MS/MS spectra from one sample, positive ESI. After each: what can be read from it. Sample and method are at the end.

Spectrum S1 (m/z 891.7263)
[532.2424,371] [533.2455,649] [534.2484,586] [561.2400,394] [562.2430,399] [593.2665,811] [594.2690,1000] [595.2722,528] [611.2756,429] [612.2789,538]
No confident match or formula. The spectrum may be mixed. tR 450 s. CE 30.

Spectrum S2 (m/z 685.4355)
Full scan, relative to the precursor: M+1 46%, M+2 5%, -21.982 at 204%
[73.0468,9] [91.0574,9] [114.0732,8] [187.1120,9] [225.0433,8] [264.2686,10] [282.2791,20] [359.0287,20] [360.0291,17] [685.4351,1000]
Reads as siloxane background ion. tR 450 s. CE 30.

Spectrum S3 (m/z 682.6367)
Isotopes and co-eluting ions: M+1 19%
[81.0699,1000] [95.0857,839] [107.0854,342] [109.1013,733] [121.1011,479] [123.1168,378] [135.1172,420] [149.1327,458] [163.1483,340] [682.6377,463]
Tentative formulas, best first: C42H84NO5+ 0.24. Small ions: 149.1327 C11H17+, 135.1172 C10H15+, 123.1168 C9H15+, 121.1011 C9H13+, 109.1013 C8H13+, 107.0854 C8H11+, 95.0857 C7H11+, 81.0699 C6H9+. tR 449 s. CE 30.

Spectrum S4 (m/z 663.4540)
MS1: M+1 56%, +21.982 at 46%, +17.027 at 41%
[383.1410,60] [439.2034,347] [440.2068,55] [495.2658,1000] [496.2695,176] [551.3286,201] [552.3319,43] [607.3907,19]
Fragment formulas: 551.3286 C34H48O4P+, 495.2658 C30H40O4P+, 439.2034 C26H32O4P+, 383.1410 C22H24O4P+. [M+H]+ of C42H63O4P, probably Tris(2,4-di-tert-butylphenyl)phosphate, CC(C)(C)c1ccc(OP(=O)(Oc2ccc(C(C)(C)C)cc2C(C)(C)C)Oc2ccc(C(C)(C)C)cc2C(C)(C)C)c(C(C)(C)C)c1. Likely class: Organic phosphoric acids and derivatives. tR 449 s. CE 30.
Possible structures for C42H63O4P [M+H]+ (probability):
Tris(2,4-di-tert-butylphenyl)phosphate, CC(C)(C)c1ccc(OP(=O)(Oc2ccc(C(C)(C)C)cc2C(C)(C)C)Oc2ccc(C(C)(C)C)cc2C(C)(C)C)c(C(C)(C)C)c1 (0.83)
something else (0.17)

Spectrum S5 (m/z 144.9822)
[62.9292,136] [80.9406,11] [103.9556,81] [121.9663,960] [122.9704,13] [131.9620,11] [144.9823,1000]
Reads as inorganic or metal-containing ion. tR 447 s. CE 30.

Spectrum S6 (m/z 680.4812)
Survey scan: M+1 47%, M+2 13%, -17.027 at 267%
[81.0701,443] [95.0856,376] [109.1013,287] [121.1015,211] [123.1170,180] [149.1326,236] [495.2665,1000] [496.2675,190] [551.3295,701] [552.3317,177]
[M+NH4]+ of C42H63O4P, probably Tris(2,4-di-tert-butylphenyl)phosphate, CC(C)(C)c1ccc(OP(=O)(Oc2ccc(C(C)(C)C)cc2C(C)(C)C)Oc2ccc(C(C)(C)C)cc2C(C)(C)C)c(C(C)(C)C)c1. Likely class: Organic phosphoric acids and derivatives. This scan alone may not settle the call. tR 448 s. CE 30.
Possible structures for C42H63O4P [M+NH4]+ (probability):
Tris(2,4-di-tert-butylphenyl)phosphate, CC(C)(C)c1ccc(OP(=O)(Oc2ccc(C(C)(C)C)cc2C(C)(C)C)Oc2ccc(C(C)(C)C)cc2C(C)(C)C)c(C(C)(C)C)c1 (0.75)
something else (0.25)

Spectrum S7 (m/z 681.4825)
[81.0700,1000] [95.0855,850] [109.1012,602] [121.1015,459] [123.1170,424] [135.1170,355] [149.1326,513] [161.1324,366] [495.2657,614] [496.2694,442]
[M+NH4]+ of C42H63O4P, probably Tris(2,4-di-tert-butylphenyl)phosphate, CC(C)(C)c1ccc(OP(=O)(Oc2ccc(C(C)(C)C)cc2C(C)(C)C)Oc2ccc(C(C)(C)C)cc2C(C)(C)C)c(C(C)(C)C)c1. Likely class: Organic phosphoric acids and derivatives. The selected precursor is its M+1 isotope peak. The spectrum may be mixed. tR 446 s. CE 30.

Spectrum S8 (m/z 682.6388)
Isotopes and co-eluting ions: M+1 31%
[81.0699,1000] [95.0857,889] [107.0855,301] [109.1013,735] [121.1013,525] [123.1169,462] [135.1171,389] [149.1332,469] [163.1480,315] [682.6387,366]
Small ions: 163.1480 C12H19+, 135.1171 C10H15+, 123.1169 C9H15+, 121.1013 C9H13+, 109.1013 C8H13+, 107.0855 C8H11+, 95.0857 C7H11+, 81.0699 C6H9+. tR 448 s. CE 30.

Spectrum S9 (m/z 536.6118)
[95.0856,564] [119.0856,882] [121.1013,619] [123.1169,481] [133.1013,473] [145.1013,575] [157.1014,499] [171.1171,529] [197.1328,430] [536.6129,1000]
Reads as siloxane background ion. This scan alone may not settle the call. The spectrum may be mixed. tR 446 s. CE 30.

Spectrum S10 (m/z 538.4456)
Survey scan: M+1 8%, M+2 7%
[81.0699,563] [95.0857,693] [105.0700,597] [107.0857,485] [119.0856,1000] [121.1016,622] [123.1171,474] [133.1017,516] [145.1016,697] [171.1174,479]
Tentative formulas, best first: C32H60NO5+ 0.33. Small ions: 145.1016 C11H13+, 133.1017 C10H13+, 121.1016 C9H13+, 119.0856 C9H11+, 107.0857 C8H11+, 105.0700 C8H9+, 95.0857 C7H11+, 81.0699 C6H9+. tR 446 s. CE 30.

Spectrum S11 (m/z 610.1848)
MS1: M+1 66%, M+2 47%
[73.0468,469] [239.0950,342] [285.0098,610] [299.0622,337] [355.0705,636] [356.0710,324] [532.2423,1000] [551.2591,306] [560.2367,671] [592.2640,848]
Reads as siloxane background ion. This scan alone may not settle the call. tR 448 s. CE 30.

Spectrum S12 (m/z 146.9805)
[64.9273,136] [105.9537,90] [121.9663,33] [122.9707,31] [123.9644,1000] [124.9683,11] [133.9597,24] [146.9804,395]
Likely magnesium adduct ion: MgC2H4N2O2Cl+. tR 449 s. CE 30.

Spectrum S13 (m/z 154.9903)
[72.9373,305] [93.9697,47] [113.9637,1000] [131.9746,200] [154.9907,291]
Reads as inorganic or metal-containing ion. tR 447 s. CE 30.

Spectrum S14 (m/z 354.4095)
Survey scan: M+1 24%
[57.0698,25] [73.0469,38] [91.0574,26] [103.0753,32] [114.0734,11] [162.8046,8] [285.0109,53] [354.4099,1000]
Reads as siloxane background ion. tR 446 s. CE 30.

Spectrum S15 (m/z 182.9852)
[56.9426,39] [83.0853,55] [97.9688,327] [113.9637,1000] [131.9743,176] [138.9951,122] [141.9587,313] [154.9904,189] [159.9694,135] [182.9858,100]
Reads as inorganic or metal-containing ion. tR 449 s. CE 30.

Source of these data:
MS platform: Thermo Orbitrap Exploris 120
Study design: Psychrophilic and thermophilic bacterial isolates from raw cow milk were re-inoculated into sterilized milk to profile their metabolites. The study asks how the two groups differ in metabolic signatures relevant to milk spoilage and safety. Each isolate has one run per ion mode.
Run details: group: thermophile; method: positive ion mode; treatment: thermophilic isolate inoculated, 55 C for 48 hours; strain: isolate ER1; material: sterilized milk culture
Study: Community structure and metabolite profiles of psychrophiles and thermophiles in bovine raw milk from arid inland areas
